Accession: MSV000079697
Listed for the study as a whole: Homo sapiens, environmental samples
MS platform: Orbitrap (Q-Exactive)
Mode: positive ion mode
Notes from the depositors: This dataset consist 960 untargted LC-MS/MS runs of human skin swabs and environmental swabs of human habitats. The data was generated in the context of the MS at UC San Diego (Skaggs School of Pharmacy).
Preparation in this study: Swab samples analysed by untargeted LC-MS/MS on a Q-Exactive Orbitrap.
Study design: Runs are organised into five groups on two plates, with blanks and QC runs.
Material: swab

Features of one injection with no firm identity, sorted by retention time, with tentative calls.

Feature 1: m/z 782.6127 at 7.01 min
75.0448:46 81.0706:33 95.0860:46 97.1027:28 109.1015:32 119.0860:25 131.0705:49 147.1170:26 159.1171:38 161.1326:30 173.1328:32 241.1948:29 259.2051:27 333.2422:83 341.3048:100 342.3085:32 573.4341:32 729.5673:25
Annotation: Small ions: 173.1328 C13H17+, 161.1326 C12H17+, 159.1171 C12H15+, 147.1170 C11H15+, 131.0705 C6H11O3+, 119.0860 C9H11+, 109.1015 C8H13+, 95.0860 C7H11+, 81.0706 C6H9+, 75.0448 C3H7O2+. No confident formula. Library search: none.

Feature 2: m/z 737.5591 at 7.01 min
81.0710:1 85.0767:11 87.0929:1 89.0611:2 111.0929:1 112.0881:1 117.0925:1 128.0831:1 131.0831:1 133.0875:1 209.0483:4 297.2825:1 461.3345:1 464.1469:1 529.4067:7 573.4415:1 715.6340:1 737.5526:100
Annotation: Small ions: 85.0767 C4H9N2+. No confident formula. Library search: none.

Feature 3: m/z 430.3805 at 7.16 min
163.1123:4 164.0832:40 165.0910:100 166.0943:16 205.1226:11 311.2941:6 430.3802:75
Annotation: Candidate ion formulas, none certain: C25H53NO2P+ 0.15. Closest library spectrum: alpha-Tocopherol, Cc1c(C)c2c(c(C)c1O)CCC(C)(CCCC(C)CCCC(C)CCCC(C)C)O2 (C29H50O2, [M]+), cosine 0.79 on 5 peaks; too weak to name it.

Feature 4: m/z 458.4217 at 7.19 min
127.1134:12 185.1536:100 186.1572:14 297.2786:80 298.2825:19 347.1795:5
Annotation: Ion formula probably C27H56NO4+.
Annotated peaks: m/z 297.2786 C19H37O2+; m/z 185.1536 C11H21O2+

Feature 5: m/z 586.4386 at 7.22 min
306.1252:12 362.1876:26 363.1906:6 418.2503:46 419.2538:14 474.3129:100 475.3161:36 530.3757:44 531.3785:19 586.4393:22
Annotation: Ion C36H61NO3P+, likely [M+H]+ of C36H60NO3P; structure open. Class: Benzene and substituted derivatives.
Chance of each structure for C36H60NO3P [M+H]+: CCCCN(CCCC)P(=O)(Oc1ccc(C(C)(C)C)cc1C(C)(C)C)Oc1ccc(C(C)(C)C)cc1C(C)(C)C (in silico), p=11%; CC(C)(C)c1cc(C(C)(C)C)c(OP(N)(=O)Oc2c(C(C)(C)C)cc(C(C)(C)C)cc2C(C)(C)C)c(C(C)(C)C)c1 (in silico), p=3%; not listed, p=86%
Annotated peaks: m/z 586.4393 C36H61NO3P+ (precursor); m/z 530.3757 C32H53NO3P+; m/z 474.3129 C28H45NO3P+; m/z 418.2503 C24H37NO3P+; m/z 362.1876 C20H29NO3P+; m/z 306.1252 C16H21NO3P+

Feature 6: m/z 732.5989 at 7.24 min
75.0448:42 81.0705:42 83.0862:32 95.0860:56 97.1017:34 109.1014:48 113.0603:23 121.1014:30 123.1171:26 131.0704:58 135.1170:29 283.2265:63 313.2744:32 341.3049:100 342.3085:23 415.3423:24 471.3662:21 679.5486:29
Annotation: Candidate ion formulas, none certain: C41H82NO9+ 0.88. The first would be C41H81NO9 as [M+H]+. If C41H82NO9+: fragments: 679.5486 C41H75O7+, 471.3662 C27H51O6+, 415.3423 C24H47O5+, 341.3049 C21H41O3+, 313.2744 C19H37O3+, 283.2265 C17H31O3+, 135.1170 C10H15+, 131.0704 C6H11O3+, 123.1171 C9H15+, 121.1014 C9H13+, 113.0603 C6H9O2+, 109.1014 C8H13+, 97.1017 C7H13+, 95.0860 C7H11+, 83.0862 C6H11+, 81.0705 C6H9+, 75.0448 C3H7O2+. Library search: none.

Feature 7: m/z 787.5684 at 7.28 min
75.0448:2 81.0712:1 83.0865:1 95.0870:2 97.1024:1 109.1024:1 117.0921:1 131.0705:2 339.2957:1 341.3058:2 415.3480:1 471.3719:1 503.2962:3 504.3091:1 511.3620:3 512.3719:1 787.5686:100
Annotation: Small ions: 131.0705 C6H11O3+, 75.0448 C3H7O2+. No confident formula. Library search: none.

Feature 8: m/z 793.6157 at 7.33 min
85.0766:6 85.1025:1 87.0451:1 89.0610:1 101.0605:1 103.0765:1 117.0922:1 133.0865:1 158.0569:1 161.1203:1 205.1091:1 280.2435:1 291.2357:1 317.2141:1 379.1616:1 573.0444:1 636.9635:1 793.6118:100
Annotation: Small ions: 133.0865 C6H13O3+, 101.0605 C5H9O2+, 85.0766 C4H9N2+. Often a marker: 133.0865 (polyethylene glycol unit); isomers are possible. No confident formula. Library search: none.

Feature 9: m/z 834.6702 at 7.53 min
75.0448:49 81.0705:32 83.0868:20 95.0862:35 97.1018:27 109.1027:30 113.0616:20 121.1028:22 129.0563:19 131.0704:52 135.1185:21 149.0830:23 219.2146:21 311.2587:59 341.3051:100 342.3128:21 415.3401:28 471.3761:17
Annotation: Small ions: 131.0704 C6H11O3+, 97.1018 C7H13+, 95.0862 C7H11+, 81.0705 C6H9+, 75.0448 C3H7O2+. No confident formula. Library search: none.

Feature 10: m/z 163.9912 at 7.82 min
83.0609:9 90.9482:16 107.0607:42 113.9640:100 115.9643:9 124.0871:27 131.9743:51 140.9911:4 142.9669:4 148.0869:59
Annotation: Reads as inorganic or metal-containing ion.
